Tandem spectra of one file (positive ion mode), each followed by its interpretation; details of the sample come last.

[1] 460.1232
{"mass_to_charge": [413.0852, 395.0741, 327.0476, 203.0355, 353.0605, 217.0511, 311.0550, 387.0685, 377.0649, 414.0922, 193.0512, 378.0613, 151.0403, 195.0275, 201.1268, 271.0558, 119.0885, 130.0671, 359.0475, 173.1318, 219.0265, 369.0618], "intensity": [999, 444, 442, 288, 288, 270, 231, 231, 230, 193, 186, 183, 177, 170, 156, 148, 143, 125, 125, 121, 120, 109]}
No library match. No formula scored well. Mass differences fit C3H9NO2 to 369.0618. Low-mass fragments fit 130.0671 C9H8N+. It comes off at 2.5 min.

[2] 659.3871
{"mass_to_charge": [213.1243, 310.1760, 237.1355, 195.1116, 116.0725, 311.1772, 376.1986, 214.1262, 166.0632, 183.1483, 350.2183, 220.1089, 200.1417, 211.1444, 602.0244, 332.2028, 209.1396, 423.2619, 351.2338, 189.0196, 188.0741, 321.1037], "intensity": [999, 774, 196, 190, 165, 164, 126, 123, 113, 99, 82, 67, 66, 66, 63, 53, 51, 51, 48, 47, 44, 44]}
[M+H]+ of C32H50N8O7; a weak lead is CC(C)CC(NC(=O)C(Cc1cnc[nH]1)NC(=O)C(N)C(C)C)C(=O)N1CCCC1C(=O)N1CCCC1C(=O)N1CCCC1C(=O)O or something close to it. Likely class: Polypeptides. It comes off at 2.8 min.
Annotated peaks: 332.2028: C23H26NO+; 321.1037: C22H13N2O+; 220.1089: C11H14N3O2+; 213.1243: C10H17N2O3+; 211.1444: C11H19N2O2+; 116.0725: C5H10NO2+
Structure candidates for C32H50N8O7 [M+H]+, most likely first: CC(C)CC(NC(=O)C(Cc1cnc[nH]1)NC(=O)C(N)C(C)C)C(=O)N1CCCC1C(=O)N1CCCC1C(=O)N1CCCC1C(=O)O: 0.34; CCC(C)C(NC(=O)C(Cc1cnc[nH]1)NC(=O)C(N)C(C)C)C(=O)N1CCCC1C(=O)N1CCCC1C(=O)N1CCCC1C(=O)O (in silico): 0.05; none of these: 0.61

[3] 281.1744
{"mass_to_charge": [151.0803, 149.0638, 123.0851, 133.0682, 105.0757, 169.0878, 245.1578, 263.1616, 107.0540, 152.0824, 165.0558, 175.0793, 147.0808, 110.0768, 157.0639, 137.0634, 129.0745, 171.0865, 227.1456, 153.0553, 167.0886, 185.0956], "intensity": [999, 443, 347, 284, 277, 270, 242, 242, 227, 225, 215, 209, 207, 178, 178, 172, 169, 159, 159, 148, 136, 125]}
Ion C16H25O4+, likely [M+H]+ of C16H24O4; structure open. Much of the strong signal is not assigned to this ion. It comes off at 3.9 min.

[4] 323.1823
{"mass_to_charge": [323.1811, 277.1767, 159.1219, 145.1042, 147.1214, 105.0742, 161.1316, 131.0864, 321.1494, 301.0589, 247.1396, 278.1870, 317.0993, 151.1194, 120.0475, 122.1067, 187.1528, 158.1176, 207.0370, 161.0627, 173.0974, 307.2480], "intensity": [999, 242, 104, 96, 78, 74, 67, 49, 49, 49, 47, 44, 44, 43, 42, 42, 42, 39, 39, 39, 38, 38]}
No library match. Tentative formulas, best first: C14H31N2O2S2+ (score 0.34, explains 60%). Mass differences fit C6H10O5 to 161.1316. Low-mass fragments fit 131.0864 C10H11+. It comes off at 4.0 min.

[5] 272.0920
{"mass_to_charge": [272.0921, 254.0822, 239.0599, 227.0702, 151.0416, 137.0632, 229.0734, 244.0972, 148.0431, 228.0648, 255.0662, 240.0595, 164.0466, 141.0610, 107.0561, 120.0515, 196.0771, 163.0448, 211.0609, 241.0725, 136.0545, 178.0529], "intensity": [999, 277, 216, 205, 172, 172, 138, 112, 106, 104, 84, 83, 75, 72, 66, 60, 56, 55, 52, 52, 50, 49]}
Ion C15H14NO4+, likely [M+H]+ of C15H13NO4; structure open. It comes off at 4.0 min.
Annotated peaks: 272.0921: precursor; 255.0662: C15H11O4+ loss of NH3; 254.0822: C15H12NO3+ loss of H2O; 244.0972: C14H14NO3+ loss of CO; 239.0599: C14H9NO3+•; 229.0734: C13H11NO3+•; 227.0702: C14H11O3+ loss of CH3NO; 196.0771: C13H10NO+ loss of C2H4O3; 164.0466: C9H8O3+•

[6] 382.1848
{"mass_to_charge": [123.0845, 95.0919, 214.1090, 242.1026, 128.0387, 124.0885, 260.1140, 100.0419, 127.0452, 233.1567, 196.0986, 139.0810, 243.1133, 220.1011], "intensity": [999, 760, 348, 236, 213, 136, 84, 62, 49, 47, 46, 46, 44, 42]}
Ion C19H28NO7+, likely [M+H]+ of C19H27NO7; structure open. Much of the strong signal is not assigned to this ion. It comes off at 4.0 min.

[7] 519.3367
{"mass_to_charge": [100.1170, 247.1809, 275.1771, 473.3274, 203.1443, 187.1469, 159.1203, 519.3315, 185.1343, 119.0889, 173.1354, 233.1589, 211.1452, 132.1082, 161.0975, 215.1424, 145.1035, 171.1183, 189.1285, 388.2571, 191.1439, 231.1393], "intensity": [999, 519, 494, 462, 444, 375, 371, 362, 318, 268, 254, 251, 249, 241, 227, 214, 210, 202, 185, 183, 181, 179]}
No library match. No formula scored well. Low-mass fragments fit 171.1183 C13H15+. It comes off at 4.1 min.

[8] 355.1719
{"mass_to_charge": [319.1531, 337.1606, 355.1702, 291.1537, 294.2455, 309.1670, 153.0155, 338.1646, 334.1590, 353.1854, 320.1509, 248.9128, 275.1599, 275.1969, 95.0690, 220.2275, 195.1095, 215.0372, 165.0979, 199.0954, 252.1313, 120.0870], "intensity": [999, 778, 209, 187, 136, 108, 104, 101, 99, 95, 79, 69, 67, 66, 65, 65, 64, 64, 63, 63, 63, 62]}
Ion formula probably C16H28NaO7+. It comes off at 4.2 min.
Annotated peaks: 309.1670: C15H26NaO5+ loss of CH2O2; 199.0954: C8H16NaO4+; 153.0155: C5H6NaO4+

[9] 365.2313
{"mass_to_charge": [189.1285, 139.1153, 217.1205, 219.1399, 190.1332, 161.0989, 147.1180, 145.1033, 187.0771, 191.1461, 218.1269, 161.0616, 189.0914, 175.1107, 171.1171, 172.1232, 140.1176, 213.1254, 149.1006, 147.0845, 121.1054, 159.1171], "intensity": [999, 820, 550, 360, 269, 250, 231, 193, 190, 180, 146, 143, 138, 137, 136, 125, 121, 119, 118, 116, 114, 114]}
Ion formula C21H33O5+; adduct and structure open. It comes off at 4.2 min.

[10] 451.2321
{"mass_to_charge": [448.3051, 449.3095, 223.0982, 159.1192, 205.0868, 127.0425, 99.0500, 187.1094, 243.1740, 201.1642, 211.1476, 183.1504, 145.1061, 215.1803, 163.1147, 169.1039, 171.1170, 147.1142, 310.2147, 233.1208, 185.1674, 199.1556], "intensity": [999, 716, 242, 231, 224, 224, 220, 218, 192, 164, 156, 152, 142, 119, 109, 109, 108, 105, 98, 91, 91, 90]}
Ion formula probably C24H35O8+. Much of the strong signal is not assigned to this ion. It comes off at 4.3 min.

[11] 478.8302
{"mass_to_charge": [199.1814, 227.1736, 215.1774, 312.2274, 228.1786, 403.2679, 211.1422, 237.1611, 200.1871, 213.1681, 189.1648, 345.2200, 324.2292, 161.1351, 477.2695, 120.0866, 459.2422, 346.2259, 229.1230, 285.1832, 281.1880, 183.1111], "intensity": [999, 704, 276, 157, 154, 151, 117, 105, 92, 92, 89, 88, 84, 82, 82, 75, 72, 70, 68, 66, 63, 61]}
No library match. No formula scored well. It comes off at 4.6 min.

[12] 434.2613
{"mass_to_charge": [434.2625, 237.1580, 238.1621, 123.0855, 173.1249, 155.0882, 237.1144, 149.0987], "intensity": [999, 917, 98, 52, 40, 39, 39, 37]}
Ion formula probably C21H37N3NaO5+. It comes off at 4.8 min.
Annotated peaks: 434.2625: precursor; 237.1580: C11H22N2NaO2+; 237.1144: C13H17O4+

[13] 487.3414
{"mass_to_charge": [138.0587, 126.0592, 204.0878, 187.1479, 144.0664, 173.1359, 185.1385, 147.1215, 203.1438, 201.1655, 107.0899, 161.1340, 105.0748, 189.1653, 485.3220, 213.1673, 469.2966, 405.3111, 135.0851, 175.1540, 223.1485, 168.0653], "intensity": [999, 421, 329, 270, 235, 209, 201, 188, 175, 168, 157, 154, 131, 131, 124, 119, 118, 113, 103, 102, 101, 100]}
Ion formula probably C30H47O5+. This ion alone may not settle the call. Much of the strong signal is not assigned to this ion. It comes off at 4.8 min.

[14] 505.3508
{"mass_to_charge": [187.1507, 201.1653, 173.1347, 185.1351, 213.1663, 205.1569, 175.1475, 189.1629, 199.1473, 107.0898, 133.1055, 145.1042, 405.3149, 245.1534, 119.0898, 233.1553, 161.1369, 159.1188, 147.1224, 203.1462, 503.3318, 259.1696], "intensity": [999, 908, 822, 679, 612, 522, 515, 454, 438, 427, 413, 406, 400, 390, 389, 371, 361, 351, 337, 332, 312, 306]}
Ion formula C30H49O6+; adduct and structure open. This scan alone may not settle the call. It comes off at 4.9 min.

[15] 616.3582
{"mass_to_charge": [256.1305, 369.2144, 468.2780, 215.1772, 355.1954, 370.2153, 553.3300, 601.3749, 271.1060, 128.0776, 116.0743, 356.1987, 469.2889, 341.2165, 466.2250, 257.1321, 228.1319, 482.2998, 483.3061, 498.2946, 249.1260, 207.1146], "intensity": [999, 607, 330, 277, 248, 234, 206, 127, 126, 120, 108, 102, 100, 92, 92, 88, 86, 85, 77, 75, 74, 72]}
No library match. Tentative formulas, best first: C29H56NNaO9P+ (score 0.15, explains 88%). It comes off at 5.0 min.

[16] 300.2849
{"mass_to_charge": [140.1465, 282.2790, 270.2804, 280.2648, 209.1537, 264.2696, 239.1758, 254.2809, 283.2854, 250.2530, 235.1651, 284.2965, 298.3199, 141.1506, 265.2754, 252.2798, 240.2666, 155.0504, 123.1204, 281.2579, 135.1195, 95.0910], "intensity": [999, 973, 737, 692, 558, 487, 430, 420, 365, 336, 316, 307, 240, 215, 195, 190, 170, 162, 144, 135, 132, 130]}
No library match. No formula scored well. Mass differences fit CH2O2 to 254.2809, C2H4O2 to 240.2666. It comes off at 5.5 min.

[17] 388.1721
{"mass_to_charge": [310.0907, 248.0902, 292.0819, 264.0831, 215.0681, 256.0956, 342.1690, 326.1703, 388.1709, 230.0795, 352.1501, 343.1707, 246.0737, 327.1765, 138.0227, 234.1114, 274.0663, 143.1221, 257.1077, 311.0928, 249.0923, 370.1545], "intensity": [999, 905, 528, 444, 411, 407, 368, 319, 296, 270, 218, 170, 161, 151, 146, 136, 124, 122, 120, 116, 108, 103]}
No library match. No formula scored well. Mass differences fit CH2O2 to 342.1690. It comes off at 5.9 min.

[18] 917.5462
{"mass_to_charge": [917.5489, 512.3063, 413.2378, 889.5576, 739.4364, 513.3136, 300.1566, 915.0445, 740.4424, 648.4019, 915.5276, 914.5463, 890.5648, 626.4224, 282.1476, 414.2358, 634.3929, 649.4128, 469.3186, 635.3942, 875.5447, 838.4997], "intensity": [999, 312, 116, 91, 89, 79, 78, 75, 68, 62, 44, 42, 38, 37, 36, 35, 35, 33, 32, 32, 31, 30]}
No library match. No formula scored well. Mass differences fit CO to 889.5576, C2H2O to 875.5447. It comes off at 7.0 min.

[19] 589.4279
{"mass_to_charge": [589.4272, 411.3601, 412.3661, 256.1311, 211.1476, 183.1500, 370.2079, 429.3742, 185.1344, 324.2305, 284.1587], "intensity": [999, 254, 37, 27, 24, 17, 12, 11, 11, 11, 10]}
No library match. No formula scored well. It comes off at 7.3 min.

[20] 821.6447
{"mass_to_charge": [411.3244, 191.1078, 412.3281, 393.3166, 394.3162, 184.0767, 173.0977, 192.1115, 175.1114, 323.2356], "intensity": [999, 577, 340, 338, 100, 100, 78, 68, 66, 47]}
Ion formula probably C56H85O4+. This ion alone may not settle the call. It comes off at 7.8 min.

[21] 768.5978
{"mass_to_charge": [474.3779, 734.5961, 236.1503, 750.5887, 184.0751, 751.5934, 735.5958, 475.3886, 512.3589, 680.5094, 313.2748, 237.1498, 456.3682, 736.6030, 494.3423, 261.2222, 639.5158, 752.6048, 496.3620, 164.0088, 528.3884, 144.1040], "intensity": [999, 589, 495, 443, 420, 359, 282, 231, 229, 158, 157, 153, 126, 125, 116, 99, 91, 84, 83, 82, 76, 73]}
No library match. No formula scored well. Mass differences fit H2O to 750.5887. Low-mass fragments fit 144.1040 C7H14NO2+. It comes off at 9.2 min.

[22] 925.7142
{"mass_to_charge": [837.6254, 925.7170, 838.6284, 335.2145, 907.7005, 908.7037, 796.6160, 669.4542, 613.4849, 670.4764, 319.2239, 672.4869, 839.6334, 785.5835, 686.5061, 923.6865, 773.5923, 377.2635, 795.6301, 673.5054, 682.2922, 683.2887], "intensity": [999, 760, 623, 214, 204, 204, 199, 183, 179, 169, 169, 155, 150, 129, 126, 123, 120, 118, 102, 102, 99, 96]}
Ion formula probably C55H98NaO9+. It comes off at 10.9 min.
Annotated peaks: 925.7170: precursor; 907.7005: C55H96NaO8+ loss of H2O; 838.6284: C50H87NaO8+•; 837.6254: C50H86NaO8+ loss of C5H12O; 670.4764: C39H67NaO7+•; 319.2239: C18H32NaO3+

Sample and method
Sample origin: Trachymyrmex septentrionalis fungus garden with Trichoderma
Instrument: impact
Treatment: Trichoderma sp. JKS1921
Extract: dichloromethane-methanol 2:1
Material: fungus garden
Title: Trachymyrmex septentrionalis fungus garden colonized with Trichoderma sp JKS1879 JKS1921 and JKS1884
